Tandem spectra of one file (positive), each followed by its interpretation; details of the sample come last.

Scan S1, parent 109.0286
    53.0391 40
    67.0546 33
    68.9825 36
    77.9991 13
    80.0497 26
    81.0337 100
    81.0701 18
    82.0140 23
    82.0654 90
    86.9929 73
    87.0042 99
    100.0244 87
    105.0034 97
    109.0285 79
Composition C6H5O2+; not identified further. Some main peaks are unassigned, so the spectrum may be mixed. Elutes at 22 s.

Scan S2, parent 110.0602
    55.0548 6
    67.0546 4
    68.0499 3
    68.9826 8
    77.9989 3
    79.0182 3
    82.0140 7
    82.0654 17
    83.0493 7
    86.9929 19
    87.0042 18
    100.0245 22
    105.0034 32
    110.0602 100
Composition C6H8NO+; not identified further. This scan alone may not settle the call. Elutes at 7 s.

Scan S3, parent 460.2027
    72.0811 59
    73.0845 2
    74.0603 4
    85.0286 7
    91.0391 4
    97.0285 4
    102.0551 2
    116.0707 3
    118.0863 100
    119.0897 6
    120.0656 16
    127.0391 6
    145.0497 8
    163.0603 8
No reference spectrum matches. Ranked ion formulas (unconfirmed): C17H34NO13+ 0.86. If C17H34NO13+: peaks explained: 163.0603 C6H11O5+, 145.0497 C6H9O4+, 127.0391 C6H7O3+, 85.0286 C4H5O2+. Elutes at 18 s.

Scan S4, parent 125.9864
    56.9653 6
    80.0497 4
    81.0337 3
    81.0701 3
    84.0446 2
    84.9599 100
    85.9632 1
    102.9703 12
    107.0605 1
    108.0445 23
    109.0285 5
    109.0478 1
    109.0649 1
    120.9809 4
Probably not a sample metabolite as such: calcium adduct ion, CaC3H4NO2+. (p = 0.65). Elutes at 10 s.

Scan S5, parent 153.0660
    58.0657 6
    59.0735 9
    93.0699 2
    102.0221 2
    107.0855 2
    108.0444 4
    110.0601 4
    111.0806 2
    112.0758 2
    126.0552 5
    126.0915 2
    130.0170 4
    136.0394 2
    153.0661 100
Composition C7H9N2O2+; not identified further. Elutes at 23 s.

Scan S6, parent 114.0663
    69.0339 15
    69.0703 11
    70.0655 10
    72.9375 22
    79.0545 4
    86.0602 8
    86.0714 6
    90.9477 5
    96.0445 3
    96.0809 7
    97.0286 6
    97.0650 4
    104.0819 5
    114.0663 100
Best ion formula, uncertain: C4H8N3O+. Elutes at 21 s.

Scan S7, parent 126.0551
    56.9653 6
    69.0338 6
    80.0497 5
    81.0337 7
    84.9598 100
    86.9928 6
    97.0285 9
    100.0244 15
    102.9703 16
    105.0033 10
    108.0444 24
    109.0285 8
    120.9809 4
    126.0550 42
Composition C6H8NO2+; not identified further. This scan alone may not settle the call. Some main peaks are unassigned, so the spectrum may be mixed. Elutes at 12 s.

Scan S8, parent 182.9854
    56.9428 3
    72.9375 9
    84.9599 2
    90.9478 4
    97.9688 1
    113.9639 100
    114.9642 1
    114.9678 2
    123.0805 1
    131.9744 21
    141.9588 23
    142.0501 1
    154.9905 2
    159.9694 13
Reads as inorganic or metal-containing ion. (p = 0.80). Elutes at 3 s.

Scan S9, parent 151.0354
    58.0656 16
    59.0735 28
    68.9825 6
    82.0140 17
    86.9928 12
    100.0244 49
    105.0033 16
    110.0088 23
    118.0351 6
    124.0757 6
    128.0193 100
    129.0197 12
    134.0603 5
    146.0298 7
Probably not a sample metabolite as such: magnesium adduct ion, MgC5H7N2O2+. This scan alone may not settle the call. (p = 0.77). Elutes at 4 s.

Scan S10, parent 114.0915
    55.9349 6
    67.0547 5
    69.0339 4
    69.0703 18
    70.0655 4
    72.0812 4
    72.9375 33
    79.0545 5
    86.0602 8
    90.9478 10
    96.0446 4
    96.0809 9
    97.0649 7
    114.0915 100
Ion C6H12NO+, likely [M+H]+ of C6H11NO; structure open. (p = 0.71). Elutes at 7 s.
Possible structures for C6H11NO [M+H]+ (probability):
Caprolactam, OC1=NCCCCC1 21%
cyclopentanecarboxamide, NC(=O)C1CCCC1 3%
2-hydroxyhexanenitrile, CCCCC(O)C#N 3%
none of these 73%
Peak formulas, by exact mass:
67.0547 = C5H7+ loss of CH5NO
69.0339 = C4H5O+ loss of C2H7N
69.0703 = C5H9+ loss of CH3NO
70.0655 = C4H8N+ loss of C2H4O
72.0812 = C4H10N+ loss of C2H2O
79.0545 = C6H7+ loss of H2O + NH3
86.0602 = C4H8NO+ loss of C2H4
96.0809 = C6H10N+ loss of H2O
97.0649 = C6H9O+ loss of NH3
114.0915 = C6H12NO+ (precursor)

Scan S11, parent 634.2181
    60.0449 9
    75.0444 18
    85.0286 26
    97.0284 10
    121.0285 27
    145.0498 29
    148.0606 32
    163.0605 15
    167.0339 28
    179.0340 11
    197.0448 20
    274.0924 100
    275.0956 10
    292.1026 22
Ion C23H40NO19+, likely [M+H]+ of C23H39NO19; structure open. (p = 0.97). Elutes at 20 s.
Possible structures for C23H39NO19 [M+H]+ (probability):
Glycan 3'-Sialyllactose, CC(=O)NC1C(O)CC(OC2C(O)C(CO)OC(OC3C(CO)OC(O)C(O)C3O)C2O)(C(=O)O)OC1C(O)C(O)CO 30%
Glycan 6'-Sialyllactose, CC(=O)NC1C(O)CC(OCC2OC(OC3C(CO)OC(O)C(O)C3O)C(O)C(O)C2O)(C(=O)O)OC1C(O)C(O)CO 15%
3'-Sialyllactose, CC(=O)NC1C(O)CC(OC2C(O)C(CO)OC(OC(C(O)CO)C(O)C(O)C=O)C2O)(C(=O)O)OC1C(O)C(O)CO 9%
CC(=O)NC1C(O)CC(OCC2OC(OC(C(O)CO)C(O)C(O)C=O)C(O)C(O)C2O)(C(=O)O)OC1C(O)C(O)CO 6%
CC(=O)NC1C(O)CC(OC2C(O)C(CO)OC(OC3C(O)C(O)OC(CO)C3O)C2O)(C(=O)O)OC1C(O)C(O)CO 4%
none of these 36%
Peak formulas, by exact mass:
60.0449 = C2H6NO+
75.0444 = C3H7O2+
85.0286 = C4H5O2+
97.0284 = C5H5O2+
121.0285 = C7H5O2+
145.0498 = C6H9O4+
148.0606 = C5H10NO4+
163.0605 = C6H11O5+
167.0339 = C8H7O4+
179.0340 = C9H7O4+
197.0448 = C9H9O5+
274.0924 = C11H16NO7+
292.1026 = C11H18NO8+

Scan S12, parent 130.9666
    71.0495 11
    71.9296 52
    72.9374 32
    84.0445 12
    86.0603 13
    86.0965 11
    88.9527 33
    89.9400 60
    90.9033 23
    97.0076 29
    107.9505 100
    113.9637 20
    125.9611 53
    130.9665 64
Probably not a sample metabolite as such: iron adduct ion, FeC2H5NO2+. (p = 0.97). Elutes at 4 s.

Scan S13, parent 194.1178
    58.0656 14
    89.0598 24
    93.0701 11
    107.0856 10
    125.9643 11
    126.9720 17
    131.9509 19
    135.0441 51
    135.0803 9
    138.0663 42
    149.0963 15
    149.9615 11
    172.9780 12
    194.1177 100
Ion C11H16NO2+, likely [M+H]+ of C11H15NO2; structure open. (p = 0.83). Elutes at 3 s.
Peak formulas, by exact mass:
58.0656 = C3H8N+
93.0701 = C7H9+
107.0856 = C8H11+ loss of C3H5NO2
135.0441 = C8H7O2+ loss of C3H9N
135.0803 = C9H11O+ loss of C2H5NO
149.0963 = C10H13O+ loss of CH3NO
194.1177 = C11H16NO2+ (precursor)

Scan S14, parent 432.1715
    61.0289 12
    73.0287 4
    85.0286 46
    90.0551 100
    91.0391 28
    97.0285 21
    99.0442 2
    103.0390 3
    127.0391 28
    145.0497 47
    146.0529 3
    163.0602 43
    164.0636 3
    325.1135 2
Best ion formula, uncertain: C15H30NO13+. (p = 0.58). Elutes at 17 s.
Peak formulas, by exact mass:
61.0289 = C2H5O2+
85.0286 = C4H5O2+
91.0391 = C3H7O3+
97.0285 = C5H5O2+
127.0391 = C6H7O3+
145.0497 = C6H9O4+
163.0602 = C6H11O5+

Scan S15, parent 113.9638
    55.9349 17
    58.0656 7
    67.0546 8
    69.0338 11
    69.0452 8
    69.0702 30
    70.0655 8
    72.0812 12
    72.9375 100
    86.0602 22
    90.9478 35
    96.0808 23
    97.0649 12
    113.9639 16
Probably not a sample metabolite as such: iron adduct ion, FeC2H4NO+. (p = 0.97). Elutes at 4 s.

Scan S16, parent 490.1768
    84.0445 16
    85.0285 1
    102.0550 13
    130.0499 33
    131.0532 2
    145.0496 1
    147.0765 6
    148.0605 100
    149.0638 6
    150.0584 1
Probably not a sample metabolite as such: magnesium adduct ion, MgC17H30N4O11+. (p = 0.56). Elutes at 17 s.

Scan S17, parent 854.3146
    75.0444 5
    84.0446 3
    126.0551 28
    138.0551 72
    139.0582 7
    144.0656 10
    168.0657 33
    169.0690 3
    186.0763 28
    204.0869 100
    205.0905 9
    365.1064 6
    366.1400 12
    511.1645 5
Ion C32H56NO25+, likely [M+H]+ of C32H55NO25; structure open. Likely class: Organooxygen compounds. (p = 0.99). Elutes at 20 s.
Possible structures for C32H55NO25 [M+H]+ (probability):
CC(=O)NC1C(OC2C(O)C(CO)OC(OC3C(CO)OC(O)C(O)C3O)C2O)OC(CO)C(OC2OC(C)C(O)C(O)C2O)C1OC1OC(CO)C(O)C(O)C1O 5%
Glycan LNFP III, CC(=O)NC1C(OC2C(O)C(CO)OC(OC3C(CO)OC(O)C(O)C3O)C2O)OC(CO)C(OC2OC(CO)C(O)C(O)C2O)C1OC1OC(C)C(O)C(O)C1O 5%
CC(=O)NC1C(OC2C(CO)OC(OC3C(CO)OC(O)C(O)C3O)C(O)C2O)OC(CO)C(OC2OC(CO)C(O)C(O)C2O)C1OC1OC(C)C(O)C(O)C1O 4%
Lacto-N-fucopentaose-2, CC(=O)NC1C(OC2C(O)C(CO)OC(OC(C(O)CO)C(O)C(O)C=O)C2O)OC(CO)C(OC2OC(C)C(O)C(O)C2O)C1OC1OC(CO)C(O)C(O)C1O 4%
none of these 82%
Peak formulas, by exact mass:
75.0444 = C3H7O2+
126.0551 = C6H8NO2+
138.0551 = C7H8NO2+
144.0656 = C6H10NO3+
168.0657 = C8H10NO3+
186.0763 = C8H12NO4+
204.0869 = C8H14NO5+
366.1400 = C14H24NO10+

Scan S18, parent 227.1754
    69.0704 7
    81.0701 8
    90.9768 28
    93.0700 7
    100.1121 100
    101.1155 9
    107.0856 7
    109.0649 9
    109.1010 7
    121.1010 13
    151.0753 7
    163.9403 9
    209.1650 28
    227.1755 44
Best ion formula, uncertain: C12H23N2O2+. (p = 0.86). Elutes at 8 s.
Possible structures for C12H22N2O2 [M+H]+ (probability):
1,8-diazacyclotetradecane-2,7-dione, O=C1CCCCC(=O)NCCCCCCN1 17%
3-(2-methylbutyl)-6-propan-2-ylpiperazine-2,5-dione, CCC(C)CC1NC(=O)C(C(C)C)NC1=O 4%
3-pentyl-6-propan-2-ylpiperazine-2,5-dione, CCCCCC1NC(=O)C(C(C)C)NC1=O 4%
none of these 75%
Peak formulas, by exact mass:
69.0704 = C5H9+
81.0701 = C6H9+
93.0700 = C7H9+
100.1121 = C6H14N+
107.0856 = C8H11+
109.0649 = C7H9O+
109.1010 = C8H13+
121.1010 = C9H13+
209.1650 = C12H21N2O+ loss of H2O
227.1755 = C12H23N2O2+ (precursor)

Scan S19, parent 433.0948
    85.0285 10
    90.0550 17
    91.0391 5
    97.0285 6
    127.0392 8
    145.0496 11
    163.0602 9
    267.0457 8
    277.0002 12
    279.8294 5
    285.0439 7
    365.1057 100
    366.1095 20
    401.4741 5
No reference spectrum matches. No formula scored well. Fragments with one fitting formula: 163.0602 C6H11O5+, 145.0496 C6H9O4+, 127.0392 C6H7O3+, 97.0285 C5H5O2+, 91.0391 C3H7O3+, 90.0550 C3H8NO2+, 85.0285 C4H5O2+. Elutes at 23 s.

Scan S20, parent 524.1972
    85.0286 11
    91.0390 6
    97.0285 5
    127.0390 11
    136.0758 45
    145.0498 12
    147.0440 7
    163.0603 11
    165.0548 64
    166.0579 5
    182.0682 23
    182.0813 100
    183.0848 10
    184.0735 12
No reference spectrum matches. Ranked ion formulas (unconfirmed): C21H34NO14+ 0.54. Top candidate: [M+NH4]+ of C21H30O14. If C21H34NO14+: assigned ions: 182.0813 C9H12NO3+, 165.0548 C9H9O3+, 163.0603 C6H11O5+, 147.0440 C9H7O2+, 145.0498 C6H9O4+, 127.0390 C6H7O3+, 97.0285 C5H5O2+, 91.0390 C3H7O3+, 85.0286 C4H5O2+. Elutes at 21 s.

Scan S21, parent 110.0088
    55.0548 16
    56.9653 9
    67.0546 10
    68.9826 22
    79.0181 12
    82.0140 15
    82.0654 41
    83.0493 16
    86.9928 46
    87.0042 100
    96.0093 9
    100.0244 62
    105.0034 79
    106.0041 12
Probably not a sample metabolite as such: magnesium adduct ion, MgC3H4NO2+. (p = 0.96). Elutes at 6 s.

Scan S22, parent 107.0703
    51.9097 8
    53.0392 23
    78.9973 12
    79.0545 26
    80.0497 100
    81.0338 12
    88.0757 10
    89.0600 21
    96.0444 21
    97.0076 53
Ion C4H11O3+, likely [M+H]+ of C4H10O3; structure open. Some main peaks are unassigned, so the spectrum may be mixed. Elutes at 10 s.

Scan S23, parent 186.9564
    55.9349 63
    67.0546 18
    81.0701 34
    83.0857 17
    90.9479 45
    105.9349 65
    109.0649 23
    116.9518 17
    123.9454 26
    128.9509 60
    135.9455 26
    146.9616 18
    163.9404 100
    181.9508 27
Reads as inorganic or metal-containing ion. (p = 0.80). Elutes at 8 s.

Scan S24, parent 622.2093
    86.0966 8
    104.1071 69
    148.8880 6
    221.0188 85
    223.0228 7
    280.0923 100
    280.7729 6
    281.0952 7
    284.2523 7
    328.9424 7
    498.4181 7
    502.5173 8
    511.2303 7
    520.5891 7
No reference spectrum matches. No formula scored well. Fragments with one fitting formula: 104.1071 C5H14NO+, 86.0966 C5H12N+. Possible markers: 104.1071 (choline). Elutes at 25 s.

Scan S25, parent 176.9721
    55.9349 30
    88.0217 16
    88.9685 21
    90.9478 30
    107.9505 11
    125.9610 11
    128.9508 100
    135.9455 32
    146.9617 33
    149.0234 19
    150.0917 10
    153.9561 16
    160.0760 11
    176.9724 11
Reads as inorganic or metal-containing ion. (p = 0.80). Elutes at 4 s.

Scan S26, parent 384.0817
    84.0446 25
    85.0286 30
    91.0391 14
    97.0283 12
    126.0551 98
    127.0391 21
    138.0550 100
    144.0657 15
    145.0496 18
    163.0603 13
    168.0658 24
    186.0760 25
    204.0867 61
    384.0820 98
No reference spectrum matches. No formula scored well. Fragments with one fitting formula: 168.0658 C8H10NO3+, 163.0603 C6H11O5+, 145.0496 C6H9O4+, 144.0657 C6H10NO3+, 138.0550 C7H8NO2+, 127.0391 C6H7O3+, 126.0551 C6H8NO2+, 97.0283 C5H5O2+, 91.0391 C3H7O3+, 85.0286 C4H5O2+, 84.0446 C4H6NO+. Possible markers: 84.0446 (glutamate or glutamine fragment). Elutes at 16 s.

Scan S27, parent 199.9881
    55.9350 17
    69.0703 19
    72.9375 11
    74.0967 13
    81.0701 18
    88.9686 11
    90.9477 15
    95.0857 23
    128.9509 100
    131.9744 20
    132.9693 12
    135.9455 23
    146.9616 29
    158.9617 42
Probably not a sample metabolite as such: iron adduct ion, FeC5H8N2O3+. (p = 0.94). Elutes at 5 s.

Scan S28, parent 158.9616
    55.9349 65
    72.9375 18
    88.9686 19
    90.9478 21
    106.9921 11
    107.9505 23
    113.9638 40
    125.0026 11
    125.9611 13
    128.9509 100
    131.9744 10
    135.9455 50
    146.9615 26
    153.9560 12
Reads as inorganic or metal-containing ion. (p = 0.80). Elutes at 3 s.

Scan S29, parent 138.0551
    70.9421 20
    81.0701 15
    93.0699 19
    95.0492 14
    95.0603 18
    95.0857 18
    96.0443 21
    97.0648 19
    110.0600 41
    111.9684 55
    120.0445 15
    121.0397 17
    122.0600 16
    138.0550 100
Best ion formula, uncertain: C7H8NO2+. Elutes at 12 s.

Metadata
Sample origin: Homo sapiens
Instrument: Q Exactive
Study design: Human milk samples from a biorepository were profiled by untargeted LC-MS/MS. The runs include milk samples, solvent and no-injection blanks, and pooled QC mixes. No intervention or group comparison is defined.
Material: human milk
